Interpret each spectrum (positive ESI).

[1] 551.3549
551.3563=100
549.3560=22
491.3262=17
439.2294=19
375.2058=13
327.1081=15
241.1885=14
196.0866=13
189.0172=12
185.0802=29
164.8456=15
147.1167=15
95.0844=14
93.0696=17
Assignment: Ion formula probably C29H52NaO8+. This scan alone may not settle the call. Eluted at 568 s.

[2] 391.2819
389.3772=8
389.3429=11
389.3095=14
389.2571=13
349.2007=8
271.2375=6
253.1919=7
177.0909=7 C11H13O2+
172.1213=7
167.0306=7
150.0217=11
149.0238=100 C8H5O3+
137.0666=9
82.9422=7
Assignment: [M+H]+ of C24H38O4; a weak lead is Dioctyl Phthalate, CCCCCCCCOC(=O)c1ccccc1C(=O)OCCCCCCCC or something close to it. Class: Benzene and substituted derivatives. Estimated probability 0.52. Eluted at 591 s.

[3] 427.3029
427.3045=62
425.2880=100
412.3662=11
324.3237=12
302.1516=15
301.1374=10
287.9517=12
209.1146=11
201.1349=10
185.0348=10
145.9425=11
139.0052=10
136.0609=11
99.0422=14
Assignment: No formula scored well. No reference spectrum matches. Eluted at 519 s.

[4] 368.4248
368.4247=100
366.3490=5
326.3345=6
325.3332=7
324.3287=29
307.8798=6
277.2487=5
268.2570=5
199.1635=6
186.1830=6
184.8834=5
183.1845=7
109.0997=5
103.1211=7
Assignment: Ion formula probably C25H54N+. This scan alone may not settle the call. Eluted at 589 s.

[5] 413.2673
413.2646=100 C24H38NaO4+ (precursor)
411.3437=19
408.9338=5
369.2460=5
302.1454=17
301.1399=80 C16H22NaO4+
234.0913=5
217.1879=5
199.1072=5
189.0159=34 C8H6NaO4+
159.0076=6
132.9921=5
130.0445=5
95.0882=6
Assignment: [M+Na]+ of C24H38O4; a weak lead is Dioctyl Phthalate, CCCCCCCCOC(=O)c1ccccc1C(=O)OCCCCCCCC or something close to it. Class: Benzene and substituted derivatives. Estimated probability 0.56. Eluted at 593 s.
Structure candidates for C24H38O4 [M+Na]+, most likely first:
Dioctyl Phthalate, CCCCCCCCOC(=O)c1ccccc1C(=O)OCCCCCCCC, p=56%
Diisooctyl phthalate, CC(C)CCCCCOC(=O)c1ccccc1C(=O)OCCCCCC(C)C, p=5%
other, p=39%

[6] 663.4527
663.4556=24 C42H64O4P+ (precursor)
661.4576=14
660.4537=31
607.3943=54 C38H56O4P+ (loss of C4H8)
603.3838=12
600.4429=13
553.3393=14
552.3323=16
551.4113=12
551.3283=91 C34H48O4P+
496.2628=20
495.2675=100 C30H40O4P+
440.2041=13
439.1972=15
Assignment: [M+H]+ of C42H63O4P; probably Tris(2,4-di-tert-butylphenyl)phosphate, CC(C)(C)c1ccc(OP(=O)(Oc2ccc(C(C)(C)C)cc2C(C)(C)C)Oc2ccc(C(C)(C)C)cc2C(C)(C)C)c(C(C)(C)C)c1 or a near isomer. Class: Organic phosphoric acids and derivatives. Estimated probability 0.74. Eluted at 596 s.
Structure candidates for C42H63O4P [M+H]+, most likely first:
Tris(2,4-di-tert-butylphenyl)phosphate, CC(C)(C)c1ccc(OP(=O)(Oc2ccc(C(C)(C)C)cc2C(C)(C)C)Oc2ccc(C(C)(C)C)cc2C(C)(C)C)c(C(C)(C)C)c1, p=43%
other, p=57%

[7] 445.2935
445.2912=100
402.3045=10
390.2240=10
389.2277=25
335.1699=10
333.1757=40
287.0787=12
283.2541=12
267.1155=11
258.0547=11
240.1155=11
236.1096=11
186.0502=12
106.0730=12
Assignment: Ion formula probably C25H42NaO5+. This ion alone may not settle the call. Eluted at 543 s.

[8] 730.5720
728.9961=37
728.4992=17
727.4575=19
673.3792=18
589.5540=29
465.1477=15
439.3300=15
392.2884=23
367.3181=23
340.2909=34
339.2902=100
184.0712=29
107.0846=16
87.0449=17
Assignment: The ion is C41H81NO7P+. Eluted at 569 s.

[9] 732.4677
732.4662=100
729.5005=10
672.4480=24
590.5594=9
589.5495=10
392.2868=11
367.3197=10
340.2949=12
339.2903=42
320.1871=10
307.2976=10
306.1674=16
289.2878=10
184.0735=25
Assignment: Losses from the precursor: C2H4O2 to 672.4480. No formula scored well. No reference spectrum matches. Eluted at 580 s.

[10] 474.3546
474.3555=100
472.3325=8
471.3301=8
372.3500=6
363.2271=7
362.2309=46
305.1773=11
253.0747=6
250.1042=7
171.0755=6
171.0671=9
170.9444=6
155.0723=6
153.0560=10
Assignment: Ion formula probably C29H48NO4+. This scan alone may not settle the call. Eluted at 591 s.

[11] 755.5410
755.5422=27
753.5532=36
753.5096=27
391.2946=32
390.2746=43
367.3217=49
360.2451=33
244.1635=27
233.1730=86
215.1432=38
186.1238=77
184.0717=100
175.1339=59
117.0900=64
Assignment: No formula scored well. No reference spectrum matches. Eluted at 589 s.

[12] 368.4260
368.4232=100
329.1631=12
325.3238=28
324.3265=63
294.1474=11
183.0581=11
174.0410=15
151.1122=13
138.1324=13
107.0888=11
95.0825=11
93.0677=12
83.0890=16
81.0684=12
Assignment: Ion formula probably C25H54N+. This scan alone may not settle the call. Much of the strong signal is not assigned to this ion. Eluted at 563 s.

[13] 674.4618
545.3068=13
527.3013=20
489.2491=25 C27H37O8+
471.2342=30
434.1864=11
433.1851=29 C23H29O8+
415.1768=15
379.2477=12 C22H35O5+
324.1877=19
323.1844=100 C18H27O5+
268.1253=19
267.1219=68 C14H19O5+
219.1747=16 C15H23O+
163.1091=11
Assignment: [M+NH4]+ of C39H60O8, probably CC(C)(C)c1cc(CCC(=O)OCC(CO)(CO)COC(=O)CCc2cc(C(C)(C)C)c(O)c(C(C)(C)C)c2)cc(C(C)(C)C)c1O. Estimated probability 0.76. Eluted at 517 s.
Structure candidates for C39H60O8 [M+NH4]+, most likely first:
CC(C)(C)c1cc(CCC(=O)OCC(CO)(CO)COC(=O)CCc2cc(C(C)(C)C)c(O)c(C(C)(C)C)c2)cc(C(C)(C)C)c1O, p=76%
other, p=24%

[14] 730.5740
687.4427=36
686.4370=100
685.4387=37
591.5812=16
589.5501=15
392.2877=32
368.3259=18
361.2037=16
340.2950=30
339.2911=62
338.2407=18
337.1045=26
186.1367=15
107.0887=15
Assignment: Ion formula probably C41H81NO7P+. This scan alone may not settle the call. Much of the strong signal is not assigned to this ion. Eluted at 596 s.

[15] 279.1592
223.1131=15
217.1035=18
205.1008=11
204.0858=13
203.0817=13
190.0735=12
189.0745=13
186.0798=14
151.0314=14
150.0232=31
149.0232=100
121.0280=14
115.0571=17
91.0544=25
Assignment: Ion C16H23O4+, likely [M+H]+ of C16H22O4; structure open. Eluted at 594 s.

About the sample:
Source: Mus musculus
Acquired on: maXis
Sex: female
Extract: ethanol-water (9:1)
Genotype: specific pathogen free
Health: healthy
Method: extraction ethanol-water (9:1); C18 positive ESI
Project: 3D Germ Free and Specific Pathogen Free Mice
Tags: mouse
